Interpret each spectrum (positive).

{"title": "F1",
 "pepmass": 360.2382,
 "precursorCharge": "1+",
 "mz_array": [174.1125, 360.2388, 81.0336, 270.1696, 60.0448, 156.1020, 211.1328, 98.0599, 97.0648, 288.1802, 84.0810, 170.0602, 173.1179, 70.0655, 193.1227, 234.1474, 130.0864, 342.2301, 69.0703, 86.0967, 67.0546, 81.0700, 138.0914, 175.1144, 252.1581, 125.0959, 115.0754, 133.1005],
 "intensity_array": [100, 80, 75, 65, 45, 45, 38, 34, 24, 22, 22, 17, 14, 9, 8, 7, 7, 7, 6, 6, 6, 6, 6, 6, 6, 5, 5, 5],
 "ann": ["C8H16NO3+", "C18H34NO6+ (precursor)", "C5H5O+", "C14H24NO4+ loss of C4H10O2", "C2H6NO+", "C8H14NO2+", "C12H19O3+", "C5H8NO+", "C6H9O+", "C14H26NO5+ loss of C4H8O", "C5H10N+", "C11H8NO+", "C9H17O3+", "C4H8N+", "C12H17O2+", "", "C6H12NO2+", "", "C5H9+", "C5H12N+", "C5H7+", "C6H9+", "C8H12NO+", "", "", "C8H13O+", "C6H11O2+", "C10H13+"]}
Result: Tentative composition C18H34NO6+. This scan alone may not settle the call. Confidence 0.89. Elutes at 2.9 min.

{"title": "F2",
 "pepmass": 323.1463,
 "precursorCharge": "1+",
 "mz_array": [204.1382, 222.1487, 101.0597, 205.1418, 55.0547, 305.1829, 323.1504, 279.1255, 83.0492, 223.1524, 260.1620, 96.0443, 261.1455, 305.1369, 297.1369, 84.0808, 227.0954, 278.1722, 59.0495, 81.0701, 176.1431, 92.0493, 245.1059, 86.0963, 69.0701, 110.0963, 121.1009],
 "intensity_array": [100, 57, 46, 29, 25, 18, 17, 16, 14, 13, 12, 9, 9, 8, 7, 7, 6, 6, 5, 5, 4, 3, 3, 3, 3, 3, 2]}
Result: Tentative composition C15H24NaO6+. The call may need more than this one scan. Elutes at 3.0 min.

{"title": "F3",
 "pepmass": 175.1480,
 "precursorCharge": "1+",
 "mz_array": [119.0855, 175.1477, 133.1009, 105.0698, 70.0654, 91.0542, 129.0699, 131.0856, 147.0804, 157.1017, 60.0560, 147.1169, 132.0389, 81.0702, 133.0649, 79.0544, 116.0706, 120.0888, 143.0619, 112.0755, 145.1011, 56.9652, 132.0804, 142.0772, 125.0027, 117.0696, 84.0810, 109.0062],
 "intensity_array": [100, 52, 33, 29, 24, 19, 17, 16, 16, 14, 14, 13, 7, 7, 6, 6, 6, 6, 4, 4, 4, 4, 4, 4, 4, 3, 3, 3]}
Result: Mass differences fit C2H4 to 147.1169, C3H6 to 133.1009, C4H8 to 119.0855. Fragments with one fitting formula: 147.1169 C11H15+, 133.1009 C10H13+, 131.0856 C10H11+, 119.0855 C9H11+, 105.0698 C8H9+, 91.0542 C7H7+, 81.0702 C6H9+, 79.0544 C6H7+. Elutes at 3.0 min.

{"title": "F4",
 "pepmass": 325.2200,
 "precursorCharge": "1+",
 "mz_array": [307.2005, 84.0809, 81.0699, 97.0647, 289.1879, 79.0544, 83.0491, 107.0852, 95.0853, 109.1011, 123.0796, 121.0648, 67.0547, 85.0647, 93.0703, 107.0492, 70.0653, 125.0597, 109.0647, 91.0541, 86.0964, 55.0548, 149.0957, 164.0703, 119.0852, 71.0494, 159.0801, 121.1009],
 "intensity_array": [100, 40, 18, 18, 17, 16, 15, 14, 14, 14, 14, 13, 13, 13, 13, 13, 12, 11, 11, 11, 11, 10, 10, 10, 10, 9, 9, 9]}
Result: Tentative composition C18H30NO4+. What was isolated is the M+1 isotope of that ion. Confidence 0.70. Elutes at 3.1 min.

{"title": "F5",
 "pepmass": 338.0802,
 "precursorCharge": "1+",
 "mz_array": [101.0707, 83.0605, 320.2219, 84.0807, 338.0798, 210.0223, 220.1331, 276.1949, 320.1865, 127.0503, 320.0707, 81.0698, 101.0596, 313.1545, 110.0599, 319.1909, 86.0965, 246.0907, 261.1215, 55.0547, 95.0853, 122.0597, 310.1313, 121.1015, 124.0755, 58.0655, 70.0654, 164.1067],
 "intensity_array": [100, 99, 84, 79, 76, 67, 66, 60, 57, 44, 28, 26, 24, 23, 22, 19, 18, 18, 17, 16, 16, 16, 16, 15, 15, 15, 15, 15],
 "ann": ["C4H9N2O+", "C4H7N2+", "", "C5H10N+", "C14H16N3O5S+ (precursor)", "C9H8NO3S+", "", "", "", "C5H7N2O2+", "C14H14N3O4S+ loss of H2O", "C6H9+", "C5H9O2+", "", "C6H8NO+", "", "", "", "", "C4H7+", "C7H11+", "C7H8NO+", "", "C9H13+", "C7H10NO+", "C3H8N+", "C4H8N+", "C10H14NO+"]}
Result: Tentative composition C14H16N3O5S+. Confidence 0.55. Elutes at 3.1 min.

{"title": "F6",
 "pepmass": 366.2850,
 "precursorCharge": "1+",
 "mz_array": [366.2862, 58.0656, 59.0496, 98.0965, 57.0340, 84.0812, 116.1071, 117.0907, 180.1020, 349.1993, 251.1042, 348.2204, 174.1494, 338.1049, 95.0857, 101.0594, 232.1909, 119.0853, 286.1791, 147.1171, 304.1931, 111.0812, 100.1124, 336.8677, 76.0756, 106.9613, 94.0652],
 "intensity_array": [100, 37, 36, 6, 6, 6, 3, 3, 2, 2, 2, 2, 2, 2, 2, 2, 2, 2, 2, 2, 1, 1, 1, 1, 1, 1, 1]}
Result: Candidate ion formulas, none certain: C18H40NO6+ (score 0.77, explains 80%). If C18H40NO6+: fragment formulas: 232.1909 C12H26NO3+, 180.1020 C10H14NO2+, 174.1494 C9H20NO2+, 147.1171 C11H15+, 119.0853 C9H11+, 117.0907 C6H13O2+, 101.0594 C5H9O2+, 95.0857 C7H11+, 59.0496 C3H7O+, 57.0340 C3H5O+. Elutes at 3.2 min.

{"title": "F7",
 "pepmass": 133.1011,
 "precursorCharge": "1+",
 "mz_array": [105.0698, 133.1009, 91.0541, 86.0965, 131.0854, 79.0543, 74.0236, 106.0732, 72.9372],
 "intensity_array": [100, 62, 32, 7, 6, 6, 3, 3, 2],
 "ann": ["C8H9+ loss of C2H4", "C10H13+ (precursor)", "C7H7+ loss of C3H6", "", "", "C6H7+ loss of C4H6", "", "", ""]}
Result: Likely formula C10H14O ([M+H-H2O]+, ion C10H13+). This scan alone may not settle the call. Confidence 0.80. Elutes at 3.2 min.

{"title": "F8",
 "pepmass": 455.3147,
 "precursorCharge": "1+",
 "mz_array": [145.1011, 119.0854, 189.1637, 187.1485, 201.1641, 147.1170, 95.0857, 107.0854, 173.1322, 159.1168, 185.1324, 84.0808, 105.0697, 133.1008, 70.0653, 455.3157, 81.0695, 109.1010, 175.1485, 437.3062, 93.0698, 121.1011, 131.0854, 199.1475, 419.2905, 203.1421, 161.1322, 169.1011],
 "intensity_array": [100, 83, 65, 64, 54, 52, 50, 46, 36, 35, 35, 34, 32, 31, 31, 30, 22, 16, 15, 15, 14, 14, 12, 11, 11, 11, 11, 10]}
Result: Fragments with one fitting formula: 173.1322 C13H17+, 169.1011 C13H13+, 161.1322 C12H17+, 159.1168 C12H15+, 147.1170 C11H15+, 145.1011 C11H13+, 133.1008 C10H13+, 131.0854 C10H11+, 121.1011 C9H13+, 119.0854 C9H11+, 109.1010 C8H13+, 107.0854 C8H11+, 105.0697 C8H9+, 95.0857 C7H11+, 93.0698 C7H9+, 84.0808 C5H10N+, 81.0695 C6H9+, 70.0653 C4H8N+. Elutes at 3.4 min.

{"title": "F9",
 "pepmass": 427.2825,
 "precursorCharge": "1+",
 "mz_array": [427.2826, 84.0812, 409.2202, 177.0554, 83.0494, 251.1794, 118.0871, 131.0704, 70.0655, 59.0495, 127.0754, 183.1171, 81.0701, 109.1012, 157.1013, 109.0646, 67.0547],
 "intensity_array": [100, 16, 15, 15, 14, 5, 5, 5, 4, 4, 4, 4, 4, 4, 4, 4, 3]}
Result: Fragments with one fitting formula: 157.1013 C12H13+, 131.0704 C6H11O3+, 127.0754 C7H11O2+, 109.1012 C8H13+, 109.0646 C7H9O+, 84.0812 C5H10N+, 83.0494 C5H7O+, 81.0701 C6H9+, 70.0655 C4H8N+, 67.0547 C5H7+, 59.0495 C3H7O+. Elutes at 3.5 min.

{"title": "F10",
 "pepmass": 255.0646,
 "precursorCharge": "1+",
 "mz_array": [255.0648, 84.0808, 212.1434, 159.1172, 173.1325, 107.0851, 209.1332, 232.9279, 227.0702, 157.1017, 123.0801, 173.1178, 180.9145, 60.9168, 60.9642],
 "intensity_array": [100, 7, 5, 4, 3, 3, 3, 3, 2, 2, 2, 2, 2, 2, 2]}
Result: Mass differences fit CO to 227.0702. Fragments with one fitting formula: 84.0808 C5H10N+. Elutes at 3.7 min.

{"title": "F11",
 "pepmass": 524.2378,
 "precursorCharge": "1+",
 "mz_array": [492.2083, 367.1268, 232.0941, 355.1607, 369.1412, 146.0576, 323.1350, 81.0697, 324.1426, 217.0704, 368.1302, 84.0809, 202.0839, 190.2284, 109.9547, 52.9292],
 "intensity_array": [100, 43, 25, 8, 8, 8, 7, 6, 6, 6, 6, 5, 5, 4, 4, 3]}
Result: Fragments with one fitting formula: 84.0809 C5H10N+, 81.0697 C6H9+. Elutes at 3.8 min.

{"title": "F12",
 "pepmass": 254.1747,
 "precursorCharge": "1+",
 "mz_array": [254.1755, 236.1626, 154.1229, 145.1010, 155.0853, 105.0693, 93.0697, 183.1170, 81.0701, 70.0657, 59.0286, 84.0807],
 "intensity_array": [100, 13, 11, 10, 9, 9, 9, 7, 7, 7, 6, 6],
 "ann": ["C14H24NO3+ (precursor)", "", "C9H16NO+", "C11H13+", "C12H11+ loss of C2H13NO3", "C8H9+", "C7H9+", "C14H15+ loss of H9NO3", "C6H9+", "C4H8N+", "", "C5H10N+"]}
Result: Tentative composition C14H24NO3+. Confidence 0.76. Elutes at 3.8 min.

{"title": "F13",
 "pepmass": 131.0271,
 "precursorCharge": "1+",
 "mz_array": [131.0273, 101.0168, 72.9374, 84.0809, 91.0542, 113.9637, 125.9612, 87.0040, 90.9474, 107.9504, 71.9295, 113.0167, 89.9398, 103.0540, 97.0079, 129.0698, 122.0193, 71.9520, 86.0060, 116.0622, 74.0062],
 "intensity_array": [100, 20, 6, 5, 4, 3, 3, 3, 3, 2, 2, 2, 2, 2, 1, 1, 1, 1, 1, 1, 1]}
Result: Mass differences fit CH2O to 101.0168. Elutes at 4.0 min.

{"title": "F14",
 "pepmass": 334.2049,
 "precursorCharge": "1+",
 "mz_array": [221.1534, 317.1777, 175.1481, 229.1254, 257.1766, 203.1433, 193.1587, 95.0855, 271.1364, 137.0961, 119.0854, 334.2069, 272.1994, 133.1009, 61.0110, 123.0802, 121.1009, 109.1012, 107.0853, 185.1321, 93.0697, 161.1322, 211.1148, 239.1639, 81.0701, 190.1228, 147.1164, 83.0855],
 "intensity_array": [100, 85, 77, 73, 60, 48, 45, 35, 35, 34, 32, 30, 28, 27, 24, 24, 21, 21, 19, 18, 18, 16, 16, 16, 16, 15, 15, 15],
 "ann": ["C14H21O2+", "C16H29O4S+ loss of NH3", "C13H19+", "C12H21O2S+", "", "C14H19O+", "C13H21O+", "C7H11+", "C14H23O3S+ loss of C2H9NO", "C9H13O+", "C9H11+", "C16H32NO4S+ (precursor)", "", "C10H13+", "C2H5S+", "C8H11O+", "C9H13+", "C8H13+", "C8H11+", "C14H17+", "C7H9+", "C12H17+", "", "C14H23O3+ loss of C2H9NOS", "C6H9+", "", "C11H15+", "C6H11+"]}
Result: Likely formula C16H28O4S ([M+NH4]+, ion C16H32NO4S+). Confidence 0.85. Elutes at 4.0 min.

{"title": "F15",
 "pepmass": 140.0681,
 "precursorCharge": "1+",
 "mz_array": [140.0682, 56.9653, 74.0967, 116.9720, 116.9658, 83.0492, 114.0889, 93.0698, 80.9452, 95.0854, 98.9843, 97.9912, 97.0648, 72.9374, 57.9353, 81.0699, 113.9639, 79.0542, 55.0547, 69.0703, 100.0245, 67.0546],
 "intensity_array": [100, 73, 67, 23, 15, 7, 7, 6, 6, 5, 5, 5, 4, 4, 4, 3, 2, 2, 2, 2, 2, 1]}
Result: Tentative composition C5H11NNaO2+. The call may need more than this one scan. Some main peaks are unassigned, so the spectrum may be mixed. Elutes at 4.0 min.

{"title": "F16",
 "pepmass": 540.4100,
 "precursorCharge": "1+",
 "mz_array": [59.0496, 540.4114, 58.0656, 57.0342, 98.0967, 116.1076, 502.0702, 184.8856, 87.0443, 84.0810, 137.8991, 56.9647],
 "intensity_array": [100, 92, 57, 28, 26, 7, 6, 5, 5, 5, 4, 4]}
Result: Candidate ion formulas, none certain: C27H58NO9+ (score 0.79, explains 80%). If C27H58NO9+: assigned ions: 87.0443 C4H7O2+, 59.0496 C3H7O+, 57.0342 C3H5O+. Elutes at 4.2 min.

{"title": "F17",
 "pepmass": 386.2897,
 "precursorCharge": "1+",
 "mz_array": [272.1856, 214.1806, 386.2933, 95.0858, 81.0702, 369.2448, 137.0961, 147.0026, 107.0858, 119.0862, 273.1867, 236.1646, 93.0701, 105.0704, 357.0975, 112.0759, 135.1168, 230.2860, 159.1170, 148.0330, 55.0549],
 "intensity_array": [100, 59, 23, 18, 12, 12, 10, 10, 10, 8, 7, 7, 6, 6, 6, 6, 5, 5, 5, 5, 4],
 "ann": ["C14H26NO4+", "C12H24NO2+", "C21H40NO5+ (precursor)", "C7H11+", "C6H9+", "", "C9H13O+", "", "C8H11+", "C9H11+", "", "", "C7H9+", "C8H9+", "", "C6H10NO+", "C10H15+", "", "C12H15+", "", "C4H7+"]}
Result: Likely formula C21H39NO5 ([M+H]+, ion C21H40NO5+). Confidence 0.70. Elutes at 4.2 min.
Chance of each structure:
Mycestericin E, CCCCCCC(=O)CCCCCCC=CCCC(O)C(N)(CO)C(=O)O as [M+H]+ 0.05
CCC1OC(=O)C(C)CC(C)CC(C)(O)CC(C)C(=N)C(C)C(O)C1(C)O as [M+H]+ 0.03
Beta-Cortol, CC12CCC(O)CC1CCC1C2C(O)CC2(C)C1CCC2(O)C(O)CO as [M+NH4]+ 0.03
not listed 0.89

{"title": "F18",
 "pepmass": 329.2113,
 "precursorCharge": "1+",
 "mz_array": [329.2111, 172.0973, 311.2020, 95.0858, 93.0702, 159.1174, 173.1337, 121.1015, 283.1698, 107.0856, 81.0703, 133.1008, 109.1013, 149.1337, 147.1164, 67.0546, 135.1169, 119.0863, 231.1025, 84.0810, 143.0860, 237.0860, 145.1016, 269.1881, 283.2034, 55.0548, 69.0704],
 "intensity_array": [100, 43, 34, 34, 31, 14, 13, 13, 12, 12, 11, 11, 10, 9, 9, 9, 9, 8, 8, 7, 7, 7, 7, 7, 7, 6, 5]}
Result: Mass differences fit H2O to 311.2020, C2H6O to 283.1698. Fragments with one fitting formula: 159.1174 C12H15+, 147.1164 C11H15+, 145.1016 C11H13+, 143.0860 C11H11+, 135.1169 C10H15+, 133.1008 C10H13+, 121.1015 C9H13+, 109.1013 C8H13+, 107.0856 C8H11+, 95.0858 C7H11+, 93.0702 C7H9+, 84.0810 C5H10N+, 81.0703 C6H9+, 69.0704 C5H9+, 67.0546 C5H7+, 55.0548 C4H7+. Elutes at 4.4 min.

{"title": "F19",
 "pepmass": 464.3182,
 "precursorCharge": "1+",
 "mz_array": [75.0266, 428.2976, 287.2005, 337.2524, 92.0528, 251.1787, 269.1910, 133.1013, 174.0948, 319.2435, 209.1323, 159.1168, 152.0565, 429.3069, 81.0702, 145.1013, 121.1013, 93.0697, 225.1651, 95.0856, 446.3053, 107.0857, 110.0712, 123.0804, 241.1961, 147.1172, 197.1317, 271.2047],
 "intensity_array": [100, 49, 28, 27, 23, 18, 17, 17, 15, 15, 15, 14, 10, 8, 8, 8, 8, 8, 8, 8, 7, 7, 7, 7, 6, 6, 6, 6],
 "ann": ["C3H7S+", "C27H42NOS+ loss of 2 H2O", "C19H27O2+", "C24H33O+", "C3H10NS+", "C19H23+", "C19H25O+", "C10H13+", "C8H16NOS+", "", "C16H17+", "C12H15+", "", "", "C6H9+", "C11H13+", "C9H13+", "C7H9+", "", "C7H11+", "", "C8H11+", "", "C8H11O+", "C18H25+", "C11H15+", "C15H17+", "C19H27O+"]}
Result: Tentative composition C27H46NO3S+. Class: Steroids and steroid derivatives. Confidence 0.89. Elutes at 4.5 min.

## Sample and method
Source: Mus musculus
Mass spectrometer: Q Exactive
Sleep: ad libitum
Latitude and longitude as deposited: 42.06 N, 87.67 W
Time: surgery
Extract: methanol-water (1:1)
Treatment: BBS (control)
Strain: C57BL/6N
Method: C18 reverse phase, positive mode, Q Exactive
Material: stool
Data set: ONR Primary - Stool
